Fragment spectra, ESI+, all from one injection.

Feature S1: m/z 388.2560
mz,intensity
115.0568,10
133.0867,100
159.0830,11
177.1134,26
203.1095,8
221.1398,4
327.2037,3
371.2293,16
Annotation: [M+NH4]+ of C16H34O9, probably Octaethylene glycol, OCCOCCOCCOCCOCCOCCOCCOCCO. Class: Organooxygen compounds. Estimated probability 0.90. It comes off at 2.7 min.
Peak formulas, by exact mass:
371.2293: C16H35O9+ loss of NH3
177.1134: C8H17O4+ (*CCOCCOCCOCCO)
133.0867: C6H13O3+ (*CCOCCOCCO)
Possible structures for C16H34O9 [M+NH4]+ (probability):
Octaethylene glycol, OCCOCCOCCOCCOCCOCCOCCOCCO, p=0.90
something else, p=0.10

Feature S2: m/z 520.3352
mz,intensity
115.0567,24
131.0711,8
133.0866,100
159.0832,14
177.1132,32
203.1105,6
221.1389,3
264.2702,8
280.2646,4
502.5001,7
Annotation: [M+NH4]+ of C22H46O12, probably undecaethylene glycol, OCCOCCOCCOCCOCCOCCOCCOCCOCCOCCOCCO. Class: Organooxygen compounds. Estimated probability 0.80. It comes off at 2.8 min.
Peak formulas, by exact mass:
264.2702: C18H34N+
177.1132: C8H17O4+ (*CCOCCOCCOCCO)
133.0866: C6H13O3+ (*CCOCCOCCO)
131.0711: C6H11O3+
Possible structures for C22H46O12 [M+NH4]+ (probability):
undecaethylene glycol, OCCOCCOCCOCCOCCOCCOCCOCCOCCOCCOCCO, p=0.80
something else, p=0.20

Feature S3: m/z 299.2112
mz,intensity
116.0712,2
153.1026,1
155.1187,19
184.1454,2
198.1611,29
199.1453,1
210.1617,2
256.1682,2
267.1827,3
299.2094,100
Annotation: Small ions: 155.1187 C8H15N2O+. It comes off at 2.8 min.

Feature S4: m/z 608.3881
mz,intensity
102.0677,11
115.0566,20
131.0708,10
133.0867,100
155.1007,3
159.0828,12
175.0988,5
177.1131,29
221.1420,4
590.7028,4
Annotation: [M+NH4]+ of C26H54O14, probably HO-PEG13-OH, OCCOCCOCCOCCOCCOCCOCCOCCOCCOCCOCCOCCOCCO. Class: Organooxygen compounds. Estimated probability 0.88. It comes off at 2.8 min.
Peak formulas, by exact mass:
177.1131: C8H17O4+ (*CCOCCOCCOCCO)
133.0867: C6H13O3+ (*CCOCCOCCO)
131.0708: C6H11O3+
Possible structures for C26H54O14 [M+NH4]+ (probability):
HO-PEG13-OH, OCCOCCOCCOCCOCCOCCOCCOCCOCCOCCOCCOCCOCCO, p=0.88
something else, p=0.12

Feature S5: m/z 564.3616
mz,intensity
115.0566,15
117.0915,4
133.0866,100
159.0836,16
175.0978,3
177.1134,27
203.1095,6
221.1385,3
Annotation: [M+NH4]+ of C24H50O13, probably dodecaethylene glycol, OCCOCCOCCOCCOCCOCCOCCOCCOCCOCCOCCOCCO. Class: Organooxygen compounds. Estimated probability 0.74. It comes off at 2.8 min.
Peak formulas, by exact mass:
177.1134: C8H17O4+ (*CCOCCOCCOCCO)
133.0866: C6H13O3+ (*CCOCCOCCO)
117.0915: C6H13O2+
Possible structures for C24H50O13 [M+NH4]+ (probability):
dodecaethylene glycol, OCCOCCOCCOCCOCCOCCOCCOCCOCCOCCOCCOCCO, p=0.74
something else, p=0.26

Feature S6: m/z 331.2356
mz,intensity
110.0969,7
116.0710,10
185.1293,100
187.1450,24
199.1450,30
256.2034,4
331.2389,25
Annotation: Tentative formulas, best first: C15H31N4O4+ (96% of fragment height). If right, neutral C15H30N4O4, [M+H]+. If C15H31N4O4+: assigned ions: 256.2034 C13H26N3O2+, 199.1450 C10H19N2O2+, 187.1450 C9H19N2O2+, 185.1293 C9H17N2O2+, 116.0710 C5H10NO2+, 110.0969 C7H12N+. It comes off at 2.8 min.

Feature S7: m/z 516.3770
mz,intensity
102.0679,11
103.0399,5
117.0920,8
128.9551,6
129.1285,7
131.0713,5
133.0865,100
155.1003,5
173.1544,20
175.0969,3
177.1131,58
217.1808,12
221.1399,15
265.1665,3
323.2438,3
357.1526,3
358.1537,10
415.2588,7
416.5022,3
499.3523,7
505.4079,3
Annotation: [M+NH4]+ of C24H50O10; best candidate, uncertain: CCCCCCOCCOCCOCCOCCOCCOCCOCCOCCOCCO. Class: Organooxygen compounds. Estimated probability 0.59. It comes off at 3.5 min.
Peak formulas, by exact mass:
221.1399: C10H21O5+
217.1808: C12H25O3+
177.1131: C8H17O4+
173.1544: C10H21O2+
133.0865: C6H13O3+
131.0713: C6H11O3+
129.1285: C8H17O+
117.0920: C6H13O2+
103.0399: C4H7O3+
Possible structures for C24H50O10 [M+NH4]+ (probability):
CCCCCCOCCOCCOCCOCCOCCOCCOCCOCCOCCO, p=0.59
CCC(C)CCOCCOCCOCCOCCOCCOCCOCCOCCOCCO (in silico), p=0.03
something else, p=0.38

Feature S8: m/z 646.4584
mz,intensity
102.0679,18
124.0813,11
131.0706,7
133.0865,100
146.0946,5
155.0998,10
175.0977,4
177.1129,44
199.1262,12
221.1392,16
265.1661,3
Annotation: Small ions: 133.0865 C6H13O3+, 131.0706 C6H11O3+. Often a marker: 133.0865 (polyethylene glycol unit); isomers are possible. It comes off at 6.7 min.

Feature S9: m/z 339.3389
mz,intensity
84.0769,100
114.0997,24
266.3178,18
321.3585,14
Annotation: Best ion formula, uncertain: C21H43N2O+. This scan alone may not settle the call. Some main peaks are unassigned, so the spectrum may be mixed. It comes off at 7.0 min.

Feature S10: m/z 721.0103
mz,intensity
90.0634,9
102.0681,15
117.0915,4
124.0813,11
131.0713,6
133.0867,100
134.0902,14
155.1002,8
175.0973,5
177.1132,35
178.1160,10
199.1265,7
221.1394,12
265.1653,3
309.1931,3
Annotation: Small ions: 133.0867 C6H13O3+, 131.0713 C6H11O3+. Often a marker: 133.0867 (polyethylene glycol unit); isomers are possible. It comes off at 7.2 min.

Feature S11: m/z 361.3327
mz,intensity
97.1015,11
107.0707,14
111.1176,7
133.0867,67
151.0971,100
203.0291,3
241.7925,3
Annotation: [M+H]+ of C21H44O4; a weak lead is 2-[2-(2-pentadecoxyethoxy)ethoxy]ethanol, CCCCCCCCCCCCCCCOCCOCCOCCO or something close to it. Class: Organooxygen compounds. Estimated probability 0.52. It comes off at 7.3 min.
Peak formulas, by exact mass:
151.0971: C6H15O4+
111.1176: C8H15+
107.0707: C4H11O3+
97.1015: C7H13+
Possible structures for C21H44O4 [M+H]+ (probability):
2-[2-(2-pentadecoxyethoxy)ethoxy]ethanol, CCCCCCCCCCCCCCCOCCOCCOCCO, p=0.40
something else, p=0.60

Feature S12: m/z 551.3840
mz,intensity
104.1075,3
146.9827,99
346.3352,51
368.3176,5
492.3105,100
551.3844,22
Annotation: Best ion formula, uncertain: C32H52N2NaO4+. Another ion of the same compound would help confirm this. Estimated probability 0.73. It comes off at 7.7 min.
Peak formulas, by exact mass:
551.3844: C32H52N2NaO4+ (precursor)
492.3105: C29H43NNaO4+ loss of C3H9N
368.3176: C22H42NO3+ loss of C10H10NNaO
346.3352: C23H42N2+•

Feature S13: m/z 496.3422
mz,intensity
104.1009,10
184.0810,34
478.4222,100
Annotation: Best ion formula, uncertain: C24H51NO7P+. Some main peaks are unassigned, so the spectrum may be mixed. It comes off at 7.8 min.

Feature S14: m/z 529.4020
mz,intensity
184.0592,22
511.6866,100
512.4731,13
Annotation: Best ion formula, uncertain: C32H53N2O4+. This scan alone may not settle the call. Some main peaks are unassigned, so the spectrum may be mixed. It comes off at 7.9 min.

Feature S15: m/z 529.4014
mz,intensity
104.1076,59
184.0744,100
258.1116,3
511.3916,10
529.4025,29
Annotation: Tentative formulas, best first: C32H53N2O4+ (82% of fragment height). If right, neutral C32H52N2O4, [M+H]+. If C32H53N2O4+: fragment formulas: 511.3916 C32H51N2O3+, 104.1076 C5H14NO+. It comes off at 8.0 min.

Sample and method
Organism or sample type: Homo sapiens
Mass spectrometer: LTQ Orbitrap Velos
Time: 48 h
Material: cells
Treatment: viral protein NSP11 plasmid
Strain: HEK293T
Study: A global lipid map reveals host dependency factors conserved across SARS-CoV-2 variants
